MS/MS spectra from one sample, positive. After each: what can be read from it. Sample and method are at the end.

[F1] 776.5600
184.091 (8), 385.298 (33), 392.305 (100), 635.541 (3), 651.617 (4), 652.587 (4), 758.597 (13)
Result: Tentatively the lipid PE O-40:7 (C45H78NO7P, [M+H]+). This scan alone may not settle the call. Elutes at 1290 s.
Annotated peaks: 385.298 C25H39NO2+•

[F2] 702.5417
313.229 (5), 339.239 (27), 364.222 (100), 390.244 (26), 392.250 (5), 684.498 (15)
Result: Best ion formula, uncertain: C39H77NO7P+. This scan alone may not settle the call. Elutes at 1307 s.

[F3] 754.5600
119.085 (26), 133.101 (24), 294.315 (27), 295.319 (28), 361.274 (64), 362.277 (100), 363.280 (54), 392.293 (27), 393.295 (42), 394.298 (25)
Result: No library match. Formula: undetermined. By mass alone: 133.101 C10H13+, 119.085 C9H11+. Elutes at 1313 s.

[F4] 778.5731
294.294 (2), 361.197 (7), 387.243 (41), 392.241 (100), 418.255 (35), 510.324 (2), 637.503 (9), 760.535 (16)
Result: Best ion formula, uncertain: C45H81NO7P+. This scan alone may not settle the call. Elutes at 1318 s.

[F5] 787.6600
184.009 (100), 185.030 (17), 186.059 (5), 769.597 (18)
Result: Best ion formula, uncertain: C45H90N2O6P+. What was isolated is the M+2 isotope of that ion. Elutes at 1335 s.

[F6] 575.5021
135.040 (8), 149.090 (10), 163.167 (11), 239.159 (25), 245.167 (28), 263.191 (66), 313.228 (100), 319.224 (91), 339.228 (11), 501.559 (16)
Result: Composition C37H67O4+; not identified further. This scan alone may not settle the call. Much of the strong signal is not assigned to this ion. Elutes at 1344 s.

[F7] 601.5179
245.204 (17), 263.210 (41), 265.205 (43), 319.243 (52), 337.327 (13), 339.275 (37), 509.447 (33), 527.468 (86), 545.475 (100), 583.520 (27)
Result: Best ion formula, uncertain: C39H69O4+. This scan alone may not settle the call. Much of the strong signal is not assigned to this ion. Elutes at 1348 s.

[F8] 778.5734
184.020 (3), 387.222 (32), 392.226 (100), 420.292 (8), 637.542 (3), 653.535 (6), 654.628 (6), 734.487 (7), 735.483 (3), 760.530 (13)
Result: Composition C45H81NO7P+; not identified further. Likely class: Glycerophospholipids. This scan alone may not settle the call. Elutes at 1348 s.

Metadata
MS platform: LTQ Velos ETD
Method: LC-MS/MS lipidomics, positive mode
Run type: pooled QC
Study: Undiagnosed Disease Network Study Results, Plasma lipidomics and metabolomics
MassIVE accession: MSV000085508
